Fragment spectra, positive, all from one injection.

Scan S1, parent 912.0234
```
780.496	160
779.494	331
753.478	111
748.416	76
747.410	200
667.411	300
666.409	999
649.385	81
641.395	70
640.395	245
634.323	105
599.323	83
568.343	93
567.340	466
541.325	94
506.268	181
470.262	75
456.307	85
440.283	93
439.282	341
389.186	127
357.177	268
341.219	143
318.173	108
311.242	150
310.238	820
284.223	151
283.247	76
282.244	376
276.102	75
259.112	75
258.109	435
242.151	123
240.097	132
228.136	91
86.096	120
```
Low-mass fragments fit 86.096 C5H12N+. No formula scored well. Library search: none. It comes off at 1326 s.

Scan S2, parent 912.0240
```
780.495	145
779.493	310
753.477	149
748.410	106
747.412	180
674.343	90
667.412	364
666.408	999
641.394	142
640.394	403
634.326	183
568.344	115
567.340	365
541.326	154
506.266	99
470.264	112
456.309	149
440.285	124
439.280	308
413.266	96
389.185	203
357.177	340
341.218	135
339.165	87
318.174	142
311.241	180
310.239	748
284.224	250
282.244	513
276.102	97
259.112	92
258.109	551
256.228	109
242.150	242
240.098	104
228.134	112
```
No formula scored well. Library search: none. It comes off at 1323 s.

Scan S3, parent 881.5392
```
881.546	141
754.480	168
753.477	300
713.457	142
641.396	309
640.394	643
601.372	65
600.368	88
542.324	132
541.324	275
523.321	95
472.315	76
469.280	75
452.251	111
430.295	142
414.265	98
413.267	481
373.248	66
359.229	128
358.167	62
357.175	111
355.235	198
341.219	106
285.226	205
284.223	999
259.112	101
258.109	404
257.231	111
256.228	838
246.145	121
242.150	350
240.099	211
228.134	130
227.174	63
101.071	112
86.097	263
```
Low-mass fragments fit 101.071 C4H9N2O+, 86.097 C5H12N+. Often a marker: 86.097 (leucine or isoleucine immonium); isomers are possible. No formula scored well. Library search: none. It comes off at 1329 s.

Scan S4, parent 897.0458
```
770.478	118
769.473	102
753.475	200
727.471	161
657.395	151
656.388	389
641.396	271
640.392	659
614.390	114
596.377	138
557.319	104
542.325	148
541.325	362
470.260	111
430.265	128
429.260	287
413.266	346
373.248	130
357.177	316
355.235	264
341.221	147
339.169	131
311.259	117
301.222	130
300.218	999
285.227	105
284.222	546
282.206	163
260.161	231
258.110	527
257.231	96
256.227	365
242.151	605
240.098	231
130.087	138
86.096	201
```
Low-mass fragments fit 130.087 C6H12NO2+, 86.096 C5H12N+. Often a marker: 86.096 (leucine or isoleucine immonium); isomers are possible. No formula scored well. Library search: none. It comes off at 1332 s.

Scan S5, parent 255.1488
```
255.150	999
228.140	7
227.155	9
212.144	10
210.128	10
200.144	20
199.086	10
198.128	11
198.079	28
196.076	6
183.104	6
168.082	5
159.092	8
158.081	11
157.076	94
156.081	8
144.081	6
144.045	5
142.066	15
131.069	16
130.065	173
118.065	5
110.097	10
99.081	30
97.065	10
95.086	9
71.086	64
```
[M+H]+ of C16H18N2O; a weak lead is Labradorin 2, CCCCCc1ncc(-c2c[nH]c3ccccc23)o1 or something close to it. Class: Indoles and derivatives. Confidence 0.50. It comes off at 1324 s.
Assigned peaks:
71.086 = C5H11+
95.086 = C7H11+
97.065 = C6H9O+
99.081 = C6H11O+
110.097 = C7H12N+
130.065 = C9H8N+
142.066 = C10H8N+
156.081 = C11H10N+
157.076 = C10H9N2+
159.092 = C10H11N2+
198.079 = C12H10N2O+•
198.128 = C14H16N+
199.086 = C12H11N2O+
200.144 = C14H18N+
210.128 = C15H16N+
212.144 = C15H18N+
227.155 = C15H19N2+
255.150 = precursor
Structure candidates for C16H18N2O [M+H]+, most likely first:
Labradorin 2, CCCCCc1ncc(-c2c[nH]c3ccccc23)o1 21%
4-(1H-indol-3-yl)-5-(2-methylpropyl)furan-2-amine, CC(C)Cc1oc(N)cc1-c1c[nH]c2ccccc12 5%
other 74%

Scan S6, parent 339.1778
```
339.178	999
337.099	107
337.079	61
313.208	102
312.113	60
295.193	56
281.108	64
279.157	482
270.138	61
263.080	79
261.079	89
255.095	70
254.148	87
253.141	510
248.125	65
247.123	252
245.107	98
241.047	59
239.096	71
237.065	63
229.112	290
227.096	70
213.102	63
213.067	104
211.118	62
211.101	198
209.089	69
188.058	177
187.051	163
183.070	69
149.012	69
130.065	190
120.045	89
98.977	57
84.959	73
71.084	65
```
Best ion formula, uncertain: C16H28NaO6+. This scan alone may not settle the call. It comes off at 1324 s.

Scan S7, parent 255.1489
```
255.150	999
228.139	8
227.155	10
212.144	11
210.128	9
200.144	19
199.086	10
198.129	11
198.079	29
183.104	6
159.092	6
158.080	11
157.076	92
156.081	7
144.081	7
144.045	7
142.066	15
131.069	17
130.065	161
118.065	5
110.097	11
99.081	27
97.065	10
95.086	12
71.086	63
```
[M+H]+ of C16H18N2O; a weak lead is Labradorin 2, CCCCCc1ncc(-c2c[nH]c3ccccc23)o1 or something close to it. Class: Indoles and derivatives. Confidence 0.50. It comes off at 1323 s.
Assigned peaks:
71.086 = C5H11+
95.086 = C7H11+
97.065 = C6H9O+
99.081 = C6H11O+
110.097 = C7H12N+
130.065 = C9H8N+
142.066 = C10H8N+
144.045 = C9H6NO+
144.081 = C10H10N+
156.081 = C11H10N+
157.076 = C10H9N2+
159.092 = C10H11N2+
198.079 = C12H10N2O+•
198.129 = C14H16N+
200.144 = C14H18N+
210.128 = C15H16N+
212.144 = C15H18N+
227.155 = C15H19N2+
228.139 = C15H18NO+
255.150 = precursor
Structure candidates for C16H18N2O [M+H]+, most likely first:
Labradorin 2, CCCCCc1ncc(-c2c[nH]c3ccccc23)o1 21%
4-(1H-indol-3-yl)-5-(2-methylpropyl)furan-2-amine, CC(C)Cc1oc(N)cc1-c1c[nH]c2ccccc12 5%
other 74%

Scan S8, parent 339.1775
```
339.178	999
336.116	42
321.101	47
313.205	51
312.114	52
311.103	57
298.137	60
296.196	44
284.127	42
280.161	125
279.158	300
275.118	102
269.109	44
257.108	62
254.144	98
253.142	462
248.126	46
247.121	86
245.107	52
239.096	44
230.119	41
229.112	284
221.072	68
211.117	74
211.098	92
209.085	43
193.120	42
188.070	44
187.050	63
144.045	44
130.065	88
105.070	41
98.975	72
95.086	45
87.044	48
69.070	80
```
Best ion formula, uncertain: C16H28NaO6+. It comes off at 1323 s.

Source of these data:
Source: Pseudomonas putida
Instrument: maXis
Study design: Paired omics dataset of Pseudomonas, Streptomyces and Nocardia strains grown in different media, with medium controls and blanks. Metabolites were profiled by LC-MS for molecular networking.
Preparation in this study: Cultures grown in DMBgly, KsB, MM9 or R4 media; extracts analysed by LC-MS/MS on a maXis qTOF.
Medium: DMBgly
Strain: BW11M1
Dataset: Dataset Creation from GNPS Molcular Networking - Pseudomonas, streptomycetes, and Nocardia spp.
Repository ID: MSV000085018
